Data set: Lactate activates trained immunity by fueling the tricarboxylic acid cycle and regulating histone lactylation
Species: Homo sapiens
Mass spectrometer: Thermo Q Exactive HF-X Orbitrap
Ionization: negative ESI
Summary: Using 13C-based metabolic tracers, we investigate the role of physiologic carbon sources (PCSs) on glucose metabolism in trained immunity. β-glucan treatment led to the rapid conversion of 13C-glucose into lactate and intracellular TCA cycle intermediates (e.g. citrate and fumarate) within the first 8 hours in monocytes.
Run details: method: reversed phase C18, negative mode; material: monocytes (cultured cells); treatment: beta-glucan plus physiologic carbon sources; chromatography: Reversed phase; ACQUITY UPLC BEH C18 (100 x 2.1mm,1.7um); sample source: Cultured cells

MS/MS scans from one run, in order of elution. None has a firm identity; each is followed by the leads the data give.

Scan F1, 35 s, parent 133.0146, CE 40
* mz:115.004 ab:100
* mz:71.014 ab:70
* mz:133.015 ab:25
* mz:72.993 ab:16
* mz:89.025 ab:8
Ion formula C4H5O5-; adduct and structure open. This scan alone may not settle the call. Estimated probability 0.98.
Annotated peaks: 71.014: C3H3O2- | 72.993: C2HO3- | 89.025: C3H5O3- | 115.004: C4H3O4- | 133.015: C4H5O5- precursor

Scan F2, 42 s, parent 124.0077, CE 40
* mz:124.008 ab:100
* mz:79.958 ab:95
Reads as inorganic or metal-containing ion. Estimated probability 0.80.

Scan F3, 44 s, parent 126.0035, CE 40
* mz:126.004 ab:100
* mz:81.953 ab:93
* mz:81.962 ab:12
Reads as inorganic or metal-containing ion. Estimated probability 0.80.

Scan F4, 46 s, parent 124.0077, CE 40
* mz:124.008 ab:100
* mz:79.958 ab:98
Reads as inorganic or metal-containing ion. Estimated probability 0.80.

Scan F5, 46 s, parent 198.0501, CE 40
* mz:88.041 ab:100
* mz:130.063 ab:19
Likely formula C4H9N3O2 ([M-H+HCOONa]-, ion C5H9N3NaO4-). This ion alone may not settle the call. Estimated probability 0.81.
Annotated peaks: 88.041: C3H6NO2- | 130.063: C4H8N3O2-

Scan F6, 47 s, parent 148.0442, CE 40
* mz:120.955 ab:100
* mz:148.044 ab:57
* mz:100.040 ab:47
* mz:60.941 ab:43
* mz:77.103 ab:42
Likely formula C5H11NO2S ([M-H]-, ion C5H10NO2S-). Some main peaks are unassigned, so the spectrum may be mixed.

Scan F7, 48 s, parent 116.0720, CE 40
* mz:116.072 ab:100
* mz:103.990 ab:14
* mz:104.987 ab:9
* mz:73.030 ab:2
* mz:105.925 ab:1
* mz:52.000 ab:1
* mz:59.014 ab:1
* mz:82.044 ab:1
Likely formula C5H11NO2 ([M-H]-, ion C5H10NO2-).

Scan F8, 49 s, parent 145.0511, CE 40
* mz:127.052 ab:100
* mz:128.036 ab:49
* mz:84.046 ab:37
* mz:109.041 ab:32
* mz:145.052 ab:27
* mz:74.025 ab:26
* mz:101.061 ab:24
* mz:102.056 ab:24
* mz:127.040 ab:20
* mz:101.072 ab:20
Ion formula probably C6H9O4-. The spectrum may be mixed.

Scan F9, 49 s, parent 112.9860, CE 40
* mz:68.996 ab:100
[M-H]- of C2HF3O2; best candidate, uncertain: Trifluoroacetic acid, O=C(O)C(F)(F)F. Likely class: Carboxylic acids and derivatives. Estimated probability 0.54.
Annotated peaks: 68.996: CF3-
Chance of each structure for C2HF3O2 [M-H]-: Trifluoroacetic acid, O=C(O)C(F)(F)F 0.54 | 2,2-difluoro-2-hydroxyacetyl fluoride, O=C(F)C(O)(F)F 0.12 | fluoro 2,2-difluoroacetate, O=C(OF)C(F)F 0.03 | none of these 0.31

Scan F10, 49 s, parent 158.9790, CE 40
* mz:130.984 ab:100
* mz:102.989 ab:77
Likely magnesium adduct ion: MgC3H3O6-. Estimated probability 0.86.

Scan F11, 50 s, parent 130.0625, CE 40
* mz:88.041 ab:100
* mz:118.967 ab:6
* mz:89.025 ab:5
Likely formula C4H9N3O2 ([M-H]-, ion C4H8N3O2-). Estimated probability 0.87.
Annotated peaks: 88.041: C3H6NO2-
Chance of each structure for C4H9N3O2 [M-H]-: Creatine, CN(CC(=O)O)C(=N)N 0.14 | none of these 0.86

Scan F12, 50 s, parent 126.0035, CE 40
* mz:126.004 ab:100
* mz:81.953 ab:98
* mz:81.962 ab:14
Reads as inorganic or metal-containing ion. Estimated probability 0.65.

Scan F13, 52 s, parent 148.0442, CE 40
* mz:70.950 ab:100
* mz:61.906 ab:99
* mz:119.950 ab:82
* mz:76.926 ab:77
Ion formula probably C5H10NO2S-. Some main peaks are unassigned, so the spectrum may be mixed.

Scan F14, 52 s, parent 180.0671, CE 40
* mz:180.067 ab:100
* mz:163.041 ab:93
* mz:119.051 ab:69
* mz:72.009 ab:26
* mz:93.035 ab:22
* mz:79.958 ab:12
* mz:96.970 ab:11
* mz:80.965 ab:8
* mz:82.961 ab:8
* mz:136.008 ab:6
[M-H]- of C9H11NO3; best candidate, uncertain: Tyrosine, NC(Cc1ccc(O)cc1)C(=O)O. Likely class: Carboxylic acids and derivatives. Estimated probability 0.66.
Annotated peaks: 72.009: C2H2NO2- | 93.035: C6H5O- | 119.051: C8H7O- | 163.041: C9H7O3- | 180.067: C9H10NO3- precursor
Chance of each structure for C9H11NO3 [M-H]-: Tyrosine, NC(Cc1ccc(O)cc1)C(=O)O 0.66 | 2-amino-3-(3-oxocyclohexa-1,5-dien-1-yl)propanoic acid, NC(CC1=CC(=O)CC=C1)C(=O)O 0.08 | o-Tyrosine, NC(Cc1ccccc1O)C(=O)O 0.03 | none of these 0.23

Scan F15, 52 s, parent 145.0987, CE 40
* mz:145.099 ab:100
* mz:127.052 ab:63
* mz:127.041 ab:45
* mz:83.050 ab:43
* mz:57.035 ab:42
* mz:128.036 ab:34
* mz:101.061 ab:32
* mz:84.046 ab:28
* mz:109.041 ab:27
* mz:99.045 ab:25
Likely formula C6H14N2O2 ([M-H]-, ion C6H13N2O2-). Estimated probability 0.80. The spectrum may be mixed.
Annotated peaks: 57.035: C3H5O- | 83.050: C5H7O- | 84.046: C4H6NO- | 99.045: C5H7O2- | 101.061: C5H9O2- | 145.099: C6H13N2O2- precursor

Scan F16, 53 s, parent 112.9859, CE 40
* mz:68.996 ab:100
Tentatively Trifluoroacetic acid, O=C(O)C(F)(F)F or a related isomer (C2HF3O2, [M-H]-). Likely class: Carboxylic acids and derivatives. Estimated probability 0.52.
Annotated peaks: 68.996: CF3-
Chance of each structure for C2HF3O2 [M-H]-: Trifluoroacetic acid, O=C(O)C(F)(F)F 0.49 | none of these 0.51

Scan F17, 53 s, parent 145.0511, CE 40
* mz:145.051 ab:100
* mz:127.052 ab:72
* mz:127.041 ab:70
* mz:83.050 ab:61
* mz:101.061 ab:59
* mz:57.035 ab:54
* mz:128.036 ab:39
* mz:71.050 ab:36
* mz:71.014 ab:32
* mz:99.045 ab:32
Ion formula C6H9O4-; adduct and structure open. Estimated probability 1.00.
Annotated peaks: 57.035: C3H5O- | 71.014: C3H3O2- | 71.050: C4H7O- | 83.050: C5H7O- | 99.045: C5H7O2- | 101.061: C5H9O2- | 127.041: C6H7O3- | 145.051: C6H9O4- precursor

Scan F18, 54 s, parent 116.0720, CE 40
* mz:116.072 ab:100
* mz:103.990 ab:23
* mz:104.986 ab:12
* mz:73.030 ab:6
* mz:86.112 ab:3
Likely formula C5H11NO2 ([M-H]-, ion C5H10NO2-).

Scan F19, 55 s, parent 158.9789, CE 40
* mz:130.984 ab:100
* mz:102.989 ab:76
Likely magnesium adduct ion: MgC3H3O6-. Estimated probability 0.86.

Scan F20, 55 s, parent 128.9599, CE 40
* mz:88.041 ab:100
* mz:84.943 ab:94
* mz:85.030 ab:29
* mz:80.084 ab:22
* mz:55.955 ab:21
Unassigned.

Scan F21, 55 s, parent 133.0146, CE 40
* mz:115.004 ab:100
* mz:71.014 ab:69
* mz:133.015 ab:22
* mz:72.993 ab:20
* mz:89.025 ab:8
Ion formula C4H5O5-; adduct and structure open. This scan alone may not settle the call. Estimated probability 0.98.
Annotated peaks: 71.014: C3H3O2- | 72.993: C2HO3- | 89.025: C3H5O3- | 115.004: C4H3O4- | 133.015: C4H5O5- precursor

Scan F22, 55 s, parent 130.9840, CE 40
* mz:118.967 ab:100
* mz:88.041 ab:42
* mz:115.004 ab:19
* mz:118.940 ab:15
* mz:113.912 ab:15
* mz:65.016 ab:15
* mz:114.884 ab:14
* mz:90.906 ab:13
Reads as inorganic or metal-containing ion. Estimated probability 0.65.

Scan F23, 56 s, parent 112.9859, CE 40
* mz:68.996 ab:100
[M-H]- of C2HF3O2; best candidate, uncertain: Trifluoroacetic acid, O=C(O)C(F)(F)F. Estimated probability 0.56.
Annotated peaks: 68.996: CF3-
Chance of each structure for C2HF3O2 [M-H]-: Trifluoroacetic acid, O=C(O)C(F)(F)F 0.56 | 2,2-difluoro-2-hydroxyacetyl fluoride, O=C(F)C(O)(F)F 0.09 | 3,3,4-trifluorodioxetane, FC1OOC1(F)F 0.04 | none of these 0.31

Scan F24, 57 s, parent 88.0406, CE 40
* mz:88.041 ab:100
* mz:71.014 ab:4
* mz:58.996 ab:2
Ion formula probably C3H6NO2-. This scan alone may not settle the call. Estimated probability 0.71.
Annotated peaks: 71.014: C3H3O2- | 88.041: C3H6NO2- precursor
Chance of each structure for C3H7NO2 [M-H]-: Lactamide, CC(O)C(N)=O 0.09 | Alanine, CC(N)C(=O)O 0.05 | none of these 0.86

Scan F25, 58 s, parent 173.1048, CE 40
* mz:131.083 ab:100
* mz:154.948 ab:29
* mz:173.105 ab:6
[M-H]- of C6H14N4O2, probably Arginine, NC(N)=NCCCC(N)C(=O)O. Likely class: Carboxylic acids and derivatives. This scan alone may not settle the call. Estimated probability 0.86.
Annotated peaks: 131.083: C5H11N2O2- | 173.105: C6H13N4O2- precursor
Chance of each structure for C6H14N4O2 [M-H]-: Arginine, NC(N)=NCCCC(N)C(=O)O 0.86 | none of these 0.14

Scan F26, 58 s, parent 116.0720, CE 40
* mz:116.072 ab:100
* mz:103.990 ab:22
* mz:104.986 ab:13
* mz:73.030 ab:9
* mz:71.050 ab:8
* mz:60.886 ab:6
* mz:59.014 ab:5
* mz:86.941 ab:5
Likely formula C5H11NO2 ([M-H]-, ion C5H10NO2-).

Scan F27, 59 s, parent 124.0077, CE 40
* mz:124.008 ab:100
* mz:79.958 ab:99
Reads as inorganic or metal-containing ion. Estimated probability 0.80.

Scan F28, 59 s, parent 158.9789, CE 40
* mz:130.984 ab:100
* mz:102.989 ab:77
Likely magnesium adduct ion: MgC3H3O6-. Estimated probability 0.86.

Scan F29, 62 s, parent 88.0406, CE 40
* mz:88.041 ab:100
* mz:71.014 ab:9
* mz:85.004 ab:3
Ion formula probably C3H6NO2-. Estimated probability 0.73.
Annotated peaks: 71.014: C3H3O2- | 88.041: C3H6NO2- precursor
Chance of each structure for C3H7NO2 [M-H]-: Lactamide, CC(O)C(N)=O 0.07 | Alanine, CC(N)C(=O)O 0.07 | none of these 0.86

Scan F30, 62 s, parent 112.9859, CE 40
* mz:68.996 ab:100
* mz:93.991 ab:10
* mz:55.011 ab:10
[M-H]- of C2HF3O2; best candidate, uncertain: Trifluoroacetic acid, O=C(O)C(F)(F)F. Likely class: Carboxylic acids and derivatives. Estimated probability 0.56.
Annotated peaks: 68.996: CF3-
Chance of each structure for C2HF3O2 [M-H]-: Trifluoroacetic acid, O=C(O)C(F)(F)F 0.56 | 2,2-difluoro-2-hydroxyacetyl fluoride, O=C(F)C(O)(F)F 0.08 | 3,3,4-trifluorodioxetane, FC1OOC1(F)F 0.04 | none of these 0.32

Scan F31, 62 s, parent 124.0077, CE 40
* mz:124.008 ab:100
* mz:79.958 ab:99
Reads as inorganic or metal-containing ion. Estimated probability 0.80.

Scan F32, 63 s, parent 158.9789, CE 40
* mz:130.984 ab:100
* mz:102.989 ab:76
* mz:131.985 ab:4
Likely magnesium adduct ion: MgC3H3O6-. Estimated probability 0.86.

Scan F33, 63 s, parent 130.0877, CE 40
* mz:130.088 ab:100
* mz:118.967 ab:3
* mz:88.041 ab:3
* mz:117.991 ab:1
Ion formula C6H12NO2-; adduct and structure open.

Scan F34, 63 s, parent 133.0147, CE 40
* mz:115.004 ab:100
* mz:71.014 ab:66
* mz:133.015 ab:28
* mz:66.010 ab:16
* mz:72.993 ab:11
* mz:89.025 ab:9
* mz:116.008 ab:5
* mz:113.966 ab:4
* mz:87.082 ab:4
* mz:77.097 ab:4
Ion formula C4H5O5-; adduct and structure open. This scan alone may not settle the call. Estimated probability 0.98.
Annotated peaks: 71.014: C3H3O2- | 72.993: C2HO3- | 89.025: C3H5O3- | 115.004: C4H3O4- | 133.015: C4H5O5- precursor
